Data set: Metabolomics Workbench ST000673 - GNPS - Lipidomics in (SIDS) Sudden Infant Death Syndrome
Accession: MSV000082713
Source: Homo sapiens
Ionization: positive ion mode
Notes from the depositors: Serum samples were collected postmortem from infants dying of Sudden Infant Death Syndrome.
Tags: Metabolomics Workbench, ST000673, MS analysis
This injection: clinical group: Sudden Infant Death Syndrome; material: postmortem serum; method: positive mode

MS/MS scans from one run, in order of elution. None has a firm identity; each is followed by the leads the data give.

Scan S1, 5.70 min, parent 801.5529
801.551 100 precursor
784.524 18 C48H70N3O6+ loss of NH3
728.464 2
219.175 94 C15H23O+
203.143 2
Interpretation: [M+NH4]+ of C48H69N3O6; best candidate, uncertain: Irganox 3114, CC(C)(C)c1cc(Cn2c(=O)n(Cc3cc(C(C)(C)C)c(O)c(C(C)(C)C)c3)c(=O)n(Cc3cc(C(C)(C)C)c(O)c(C(C)(C)C)c3)c2=O)cc(C(C)(C)C)c1O. Class: Benzene and substituted derivatives.
Ranked candidates for C48H69N3O6 [M+NH4]+: Irganox 3114, CC(C)(C)c1cc(Cn2c(=O)n(Cc3cc(C(C)(C)C)c(O)c(C(C)(C)C)c3)c(=O)n(Cc3cc(C(C)(C)C)c(O)c(C(C)(C)C)c3)c2=O)cc(C(C)(C)C)c1O, p=65%; not listed, p=35%

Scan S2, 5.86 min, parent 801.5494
801.553 100 precursor
784.530 13 C48H70N3O6+ loss of NH3
219.174 67 C15H23O+
184.074 2
Interpretation: [M+NH4]+ of C48H69N3O6; best candidate, uncertain: Irganox 3114, CC(C)(C)c1cc(Cn2c(=O)n(Cc3cc(C(C)(C)C)c(O)c(C(C)(C)C)c3)c(=O)n(Cc3cc(C(C)(C)C)c(O)c(C(C)(C)C)c3)c2=O)cc(C(C)(C)C)c1O.
Ranked candidates for C48H69N3O6 [M+NH4]+: Irganox 3114, CC(C)(C)c1cc(Cn2c(=O)n(Cc3cc(C(C)(C)C)c(O)c(C(C)(C)C)c3)c(=O)n(Cc3cc(C(C)(C)C)c(O)c(C(C)(C)C)c3)c2=O)cc(C(C)(C)C)c1O, p=64%; not listed, p=36%

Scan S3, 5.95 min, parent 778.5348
778.537 100 precursor
725.561 1
719.510 1
719.462 11 C39H69NaO8P+ loss of C3H9N
705.579 1
595.468 10
573.490 3
184.073 2
146.982 1 C2H5NaO4P+
Interpretation: Tentative composition C42H78NNaO8P+.

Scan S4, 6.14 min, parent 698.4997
698.500 46 precursor
681.472 100 C42H65O7+ loss of NH3
547.398 4 C33H55O6+
413.328 3
119.086 19 C9H11+
Interpretation: Tentative composition C42H68NO7+.
Ranked candidates for C42H64O7 [M+NH4]+: CCCCCCCCCCCCCCCCCC(=O)OCC(O)C1OC(c2ccc(C)c(C)c2)OC2COC(c3ccc(C)c(C)c3)OC21, p=14%; not listed, p=86%

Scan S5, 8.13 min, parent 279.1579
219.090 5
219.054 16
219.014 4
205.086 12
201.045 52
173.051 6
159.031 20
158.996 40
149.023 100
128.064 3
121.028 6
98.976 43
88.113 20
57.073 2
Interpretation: Probably not a sample metabolite as such: calcium adduct ion, CaC10H27N2O4+.

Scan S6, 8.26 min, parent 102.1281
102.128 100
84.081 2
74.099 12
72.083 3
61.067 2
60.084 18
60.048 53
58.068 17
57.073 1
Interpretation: Tentative composition C6H16N+.

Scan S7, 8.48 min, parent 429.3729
429.372 100 precursor
411.350 2
401.342 3 C27H45O2+ loss of C2H4
383.335 3
383.317 2
303.222 2
233.149 2
219.140 2 C14H19O2+
205.124 3
191.107 3 C12H15O2+
177.088 3
165.091 20 C10H13O2+
163.112 5 C11H15O+
149.095 3
Interpretation: The ion is C29H49O2+. This scan alone may not settle the call.

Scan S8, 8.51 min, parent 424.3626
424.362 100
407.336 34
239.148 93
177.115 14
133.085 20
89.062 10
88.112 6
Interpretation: Tentative composition C22H50NO6+. This spectrum alone may not be enough to confirm it.

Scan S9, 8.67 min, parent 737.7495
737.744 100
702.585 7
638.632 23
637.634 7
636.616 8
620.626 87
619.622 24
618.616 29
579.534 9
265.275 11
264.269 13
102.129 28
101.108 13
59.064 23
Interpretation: Low-mass fragments fit 102.129 C6H16N+, 101.108 C5H13N2+. Formula candidates: C47H97N2O3+, score 0.10.

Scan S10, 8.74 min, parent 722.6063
722.606 41 precursor
705.591 3
705.510 5
705.491 4
687.584 6
635.558 3
607.563 6
371.357 3
370.353 2
369.351 100 C27H45+
319.226 3
301.217 3
287.266 3
243.210 3
Interpretation: Probably CE 20:4;O2, C47H76O4, as [M+NH4]+.

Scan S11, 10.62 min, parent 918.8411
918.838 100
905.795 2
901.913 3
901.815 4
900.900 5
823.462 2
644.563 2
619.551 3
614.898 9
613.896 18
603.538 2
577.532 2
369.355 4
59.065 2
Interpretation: The ion is C58H110NO6+. What was isolated is the M+2 isotope of that ion.

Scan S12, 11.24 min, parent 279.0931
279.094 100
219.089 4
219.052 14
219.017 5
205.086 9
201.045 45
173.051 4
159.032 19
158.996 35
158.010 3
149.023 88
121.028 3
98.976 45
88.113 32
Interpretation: The ion is C18H16OP+. Much of the strong signal is not assigned to this ion.

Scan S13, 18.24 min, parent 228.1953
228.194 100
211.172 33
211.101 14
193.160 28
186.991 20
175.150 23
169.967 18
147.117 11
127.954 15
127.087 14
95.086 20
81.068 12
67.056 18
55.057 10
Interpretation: Low-mass fragments fit 95.086 C7H11+.

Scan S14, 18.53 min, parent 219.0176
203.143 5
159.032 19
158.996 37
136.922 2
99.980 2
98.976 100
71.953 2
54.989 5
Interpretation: Reads as metal adduct ion.
